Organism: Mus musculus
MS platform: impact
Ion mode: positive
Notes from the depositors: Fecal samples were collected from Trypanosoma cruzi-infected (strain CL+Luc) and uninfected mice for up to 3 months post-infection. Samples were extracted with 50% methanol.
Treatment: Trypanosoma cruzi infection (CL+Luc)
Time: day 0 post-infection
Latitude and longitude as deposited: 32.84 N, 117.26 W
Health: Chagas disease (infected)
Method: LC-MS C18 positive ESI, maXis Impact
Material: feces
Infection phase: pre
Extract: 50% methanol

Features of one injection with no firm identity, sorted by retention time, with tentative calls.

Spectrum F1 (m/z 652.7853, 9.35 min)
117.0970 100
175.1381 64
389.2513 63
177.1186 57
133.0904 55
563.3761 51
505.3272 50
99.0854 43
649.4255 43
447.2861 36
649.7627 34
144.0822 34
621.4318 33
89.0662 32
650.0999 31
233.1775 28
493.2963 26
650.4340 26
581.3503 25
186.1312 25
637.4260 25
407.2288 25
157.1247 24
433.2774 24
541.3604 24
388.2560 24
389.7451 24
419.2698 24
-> By mass alone: 157.1247 C9H17O2+, 144.0822 C10H10N+. No confident formula. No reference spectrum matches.

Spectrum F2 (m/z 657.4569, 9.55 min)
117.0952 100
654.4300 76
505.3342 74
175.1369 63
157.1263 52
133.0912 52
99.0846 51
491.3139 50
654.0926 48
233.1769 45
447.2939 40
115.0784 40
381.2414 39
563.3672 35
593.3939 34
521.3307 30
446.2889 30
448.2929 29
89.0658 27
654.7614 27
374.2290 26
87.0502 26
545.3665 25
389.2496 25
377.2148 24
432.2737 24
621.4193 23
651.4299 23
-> Tentative composition C34H66NaO10+. The call may need more than this one scan. Some main peaks are unassigned, so the spectrum may be mixed.

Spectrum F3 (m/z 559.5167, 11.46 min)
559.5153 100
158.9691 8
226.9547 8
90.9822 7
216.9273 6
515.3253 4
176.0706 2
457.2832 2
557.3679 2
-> Likely inorganic or metal-containing ion.

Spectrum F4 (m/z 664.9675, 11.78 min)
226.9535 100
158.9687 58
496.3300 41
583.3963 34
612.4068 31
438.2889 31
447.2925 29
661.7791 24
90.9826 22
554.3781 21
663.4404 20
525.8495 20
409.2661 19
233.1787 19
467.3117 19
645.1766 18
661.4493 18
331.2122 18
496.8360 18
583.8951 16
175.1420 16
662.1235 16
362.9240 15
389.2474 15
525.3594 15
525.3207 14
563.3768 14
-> Likely inorganic or metal-containing ion. This scan alone may not settle the call.

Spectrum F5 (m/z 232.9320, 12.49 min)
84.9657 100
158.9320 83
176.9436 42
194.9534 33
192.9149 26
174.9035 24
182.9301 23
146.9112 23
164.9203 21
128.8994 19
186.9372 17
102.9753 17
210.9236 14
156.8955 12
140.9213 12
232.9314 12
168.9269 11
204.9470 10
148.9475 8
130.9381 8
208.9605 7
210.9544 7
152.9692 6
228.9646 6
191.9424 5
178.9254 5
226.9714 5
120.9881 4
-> Likely inorganic or metal-containing ion.
